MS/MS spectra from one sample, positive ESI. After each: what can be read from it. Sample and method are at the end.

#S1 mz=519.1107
81.0663 56
85.0282 111 C4H5O2+
87.0126 61
91.0339 82
97.0262 77
105.0217 52
109.0263 237
121.0990 49
127.0387 265 C6H7O3+
145.0508 138 C6H9O4+
147.0396 119
149.0938 145
159.0285 190 C6H7O5+
161.0592 82 C10H9O2+
167.1062 108 C10H15O2+
271.0612 999 C15H11O5+
272.0596 288
311.1655 82
330.1621 46
359.7943 51
Annotation: Best ion formula, uncertain: C24H23O13+. This scan alone may not settle the call. Elutes at 8.0 min.

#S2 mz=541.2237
81.0695 154 C6H9+
121.1052 82
127.0408 41
139.1136 41
145.0503 99 C6H9O4+
149.0971 999 C10H13O+
150.0964 129
167.1062 658 C10H15O2+
168.1120 55
168.1621 43
177.0509 77
179.0614 43
195.0697 85
261.1049 41
263.1174 37
293.1374 154 C16H21O5+
294.1398 46
294.1781 40
311.1487 410 C16H23O6+
312.1516 106
329.1565 226
330.1612 127
Annotation: Best ion formula, uncertain: C26H37O12+. Elutes at 6.3 min.

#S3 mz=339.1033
85.0290 64 C4H5O2+
97.0304 51
99.0416 42
117.0330 104 C8H5O+
145.0268 337 C9H5O2+ loss of C7H14O6
146.0281 65
147.0629 55
177.0548 999 C10H9O3+ loss of C6H10O5
178.0639 140
195.0665 69 C10H11O4+ loss of C6H8O4
195.1018 59 C11H15O3+ loss of C5H4O5
Annotation: Best ion formula, uncertain: C16H19O8+. This scan alone may not settle the call. Elutes at 7.7 min.
Structure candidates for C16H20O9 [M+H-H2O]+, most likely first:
- HY-N2723, COc1cc(C=CC(=O)OCC2OC(O)C(O)C(O)C2O)ccc1O 0.14
- Feruloyl Hexoside, COc1cc(C=CC(=O)OC2OC(CO)C(O)C(O)C2O)ccc1O 0.10
- something else 0.76

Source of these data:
Sample origin: Myoporum platycarpum
Acquired on: micrOTOF-Q II
Study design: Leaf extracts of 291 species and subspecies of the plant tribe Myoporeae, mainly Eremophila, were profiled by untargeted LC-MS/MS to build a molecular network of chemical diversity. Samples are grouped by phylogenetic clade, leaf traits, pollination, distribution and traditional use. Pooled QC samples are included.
Material: leaf extract
Setting: widespread
Phylogenetic clade: ag
Dataset: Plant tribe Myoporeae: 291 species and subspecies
